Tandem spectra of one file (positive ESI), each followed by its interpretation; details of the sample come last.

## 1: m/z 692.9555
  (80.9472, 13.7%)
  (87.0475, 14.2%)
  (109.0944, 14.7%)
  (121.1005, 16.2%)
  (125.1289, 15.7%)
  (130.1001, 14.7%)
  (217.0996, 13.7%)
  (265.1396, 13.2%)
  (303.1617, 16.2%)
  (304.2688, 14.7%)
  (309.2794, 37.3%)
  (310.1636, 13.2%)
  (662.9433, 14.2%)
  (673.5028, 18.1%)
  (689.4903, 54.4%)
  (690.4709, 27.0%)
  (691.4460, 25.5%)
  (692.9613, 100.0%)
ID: Neutral losses: CH2O to 662.9433. Low-mass fragments fit 121.1005 C9H13+. No formula scored well. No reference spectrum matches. Eluted at 540 s.

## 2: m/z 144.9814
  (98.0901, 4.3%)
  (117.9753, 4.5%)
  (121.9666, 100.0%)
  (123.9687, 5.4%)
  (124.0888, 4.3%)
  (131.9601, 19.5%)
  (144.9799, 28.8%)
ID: Reads as inorganic or metal-containing ion. Eluted at 564 s.

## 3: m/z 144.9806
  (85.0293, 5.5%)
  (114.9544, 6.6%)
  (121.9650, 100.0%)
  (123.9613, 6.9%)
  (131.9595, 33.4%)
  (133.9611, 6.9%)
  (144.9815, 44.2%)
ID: Reads as inorganic or metal-containing ion. Eluted at 566 s.

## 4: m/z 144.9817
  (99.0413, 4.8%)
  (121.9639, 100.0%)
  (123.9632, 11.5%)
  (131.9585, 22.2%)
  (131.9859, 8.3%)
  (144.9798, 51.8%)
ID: Reads as inorganic or metal-containing ion. Eluted at 567 s.

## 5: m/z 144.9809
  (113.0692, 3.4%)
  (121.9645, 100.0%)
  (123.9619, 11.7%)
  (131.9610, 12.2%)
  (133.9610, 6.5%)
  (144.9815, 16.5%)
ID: Reads as inorganic or metal-containing ion. Eluted at 574 s.

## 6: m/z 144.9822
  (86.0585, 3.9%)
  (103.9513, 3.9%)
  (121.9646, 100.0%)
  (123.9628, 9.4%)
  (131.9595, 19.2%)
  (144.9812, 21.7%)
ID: Reads as inorganic or metal-containing ion. Eluted at 592 s.

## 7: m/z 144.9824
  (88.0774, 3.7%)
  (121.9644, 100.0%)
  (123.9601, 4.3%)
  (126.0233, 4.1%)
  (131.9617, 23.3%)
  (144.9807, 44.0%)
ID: Reads as inorganic or metal-containing ion. Eluted at 593 s.

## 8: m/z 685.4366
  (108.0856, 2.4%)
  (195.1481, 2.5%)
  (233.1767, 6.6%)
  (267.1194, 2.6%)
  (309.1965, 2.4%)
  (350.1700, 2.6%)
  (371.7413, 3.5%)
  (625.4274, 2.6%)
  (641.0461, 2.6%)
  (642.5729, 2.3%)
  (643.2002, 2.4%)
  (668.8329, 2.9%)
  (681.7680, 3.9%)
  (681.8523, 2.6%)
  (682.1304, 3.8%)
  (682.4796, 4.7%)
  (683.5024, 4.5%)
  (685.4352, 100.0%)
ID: The ion is C42H63NaO4P+. Another ion of the same compound would help confirm this. Eluted at 599 s.

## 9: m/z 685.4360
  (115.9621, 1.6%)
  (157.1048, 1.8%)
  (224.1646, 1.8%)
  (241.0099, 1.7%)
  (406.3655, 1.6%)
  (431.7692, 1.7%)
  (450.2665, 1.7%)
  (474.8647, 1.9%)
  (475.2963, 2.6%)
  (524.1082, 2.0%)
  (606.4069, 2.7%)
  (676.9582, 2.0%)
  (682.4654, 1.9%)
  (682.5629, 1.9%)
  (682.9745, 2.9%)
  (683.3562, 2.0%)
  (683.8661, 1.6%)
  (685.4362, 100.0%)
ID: The ion is C42H63NaO4P+. Another ion of the same compound would help confirm this. Eluted at 600 s.

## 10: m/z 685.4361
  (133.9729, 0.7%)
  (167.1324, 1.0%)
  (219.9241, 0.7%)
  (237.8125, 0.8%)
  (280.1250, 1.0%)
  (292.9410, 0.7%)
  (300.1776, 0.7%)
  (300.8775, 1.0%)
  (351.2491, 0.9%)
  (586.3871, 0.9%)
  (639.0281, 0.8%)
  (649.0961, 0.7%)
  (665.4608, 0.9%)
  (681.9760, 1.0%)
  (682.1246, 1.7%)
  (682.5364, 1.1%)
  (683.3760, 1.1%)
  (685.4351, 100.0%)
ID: The ion is C42H63NaO4P+. Another ion of the same compound would help confirm this. Eluted at 601 s.

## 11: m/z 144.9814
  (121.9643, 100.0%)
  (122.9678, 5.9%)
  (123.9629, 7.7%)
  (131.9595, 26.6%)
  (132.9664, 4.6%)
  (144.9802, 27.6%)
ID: Reads as inorganic or metal-containing ion. Eluted at 611 s.

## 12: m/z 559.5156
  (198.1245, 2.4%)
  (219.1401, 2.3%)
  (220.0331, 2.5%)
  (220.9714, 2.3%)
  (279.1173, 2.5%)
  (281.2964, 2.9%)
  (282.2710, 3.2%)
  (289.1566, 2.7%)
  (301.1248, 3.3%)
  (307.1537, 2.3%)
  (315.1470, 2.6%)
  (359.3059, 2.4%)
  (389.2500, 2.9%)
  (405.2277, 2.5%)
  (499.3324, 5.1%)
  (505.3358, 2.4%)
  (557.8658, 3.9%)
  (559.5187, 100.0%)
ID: Ion formula probably C34H68N2NaO2+. Another ion of the same compound would help confirm this. Eluted at 616 s.

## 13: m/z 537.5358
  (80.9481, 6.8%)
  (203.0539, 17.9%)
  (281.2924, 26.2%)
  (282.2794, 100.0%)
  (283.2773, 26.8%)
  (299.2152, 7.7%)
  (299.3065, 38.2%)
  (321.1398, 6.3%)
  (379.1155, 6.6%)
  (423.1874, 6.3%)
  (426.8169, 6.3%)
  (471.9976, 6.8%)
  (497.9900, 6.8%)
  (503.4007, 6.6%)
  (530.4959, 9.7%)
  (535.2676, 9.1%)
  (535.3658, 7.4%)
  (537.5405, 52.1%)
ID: Candidate ion formulas, none certain: C34H69N2O2+, score 0.11. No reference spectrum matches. Eluted at 617 s.

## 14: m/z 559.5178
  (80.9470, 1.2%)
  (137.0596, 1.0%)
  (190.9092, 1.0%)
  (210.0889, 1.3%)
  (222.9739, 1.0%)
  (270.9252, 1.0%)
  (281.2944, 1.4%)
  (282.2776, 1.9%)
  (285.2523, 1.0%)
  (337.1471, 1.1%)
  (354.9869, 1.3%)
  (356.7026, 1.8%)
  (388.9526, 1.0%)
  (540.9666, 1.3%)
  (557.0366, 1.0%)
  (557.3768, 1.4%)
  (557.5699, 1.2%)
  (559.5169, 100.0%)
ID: The ion is C34H68N2NaO2+. Another ion of the same compound would help confirm this. Eluted at 618 s.

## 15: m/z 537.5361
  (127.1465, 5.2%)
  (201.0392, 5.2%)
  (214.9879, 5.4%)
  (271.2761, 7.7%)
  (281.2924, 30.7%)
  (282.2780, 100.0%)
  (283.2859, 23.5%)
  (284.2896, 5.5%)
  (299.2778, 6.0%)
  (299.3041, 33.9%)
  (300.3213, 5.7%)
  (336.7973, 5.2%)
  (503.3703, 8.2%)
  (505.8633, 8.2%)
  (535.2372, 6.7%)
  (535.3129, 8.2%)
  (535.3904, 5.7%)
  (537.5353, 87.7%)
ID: C34H69N2O2+; most likely C34H68N2O2 as [M+H]+. No structure assigned. Eluted at 620 s.
Structure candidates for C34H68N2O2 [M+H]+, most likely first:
N-[2-(hexadecanoylamino)ethyl]hexadecanamide, CCCCCCCCCCCCCCCC(=O)NCCNC(=O)CCCCCCCCCCCCCCC, p=31%
2-hexyl-N-[2-(2-hexyldecanoylamino)ethyl]decanamide, CCCCCCCCC(CCCCCC)C(=O)NCCNC(=O)C(CCCCCC)CCCCCCCC, p=6%
none of these, p=63%
Peaks:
282.2780 C18H36NO+
299.3041 C18H39N2O+
537.5353 C34H69N2O2+ precursor

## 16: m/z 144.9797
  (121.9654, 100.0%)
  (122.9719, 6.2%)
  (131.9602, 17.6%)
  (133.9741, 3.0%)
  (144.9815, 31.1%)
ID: Reads as inorganic or metal-containing ion. Eluted at 629 s.
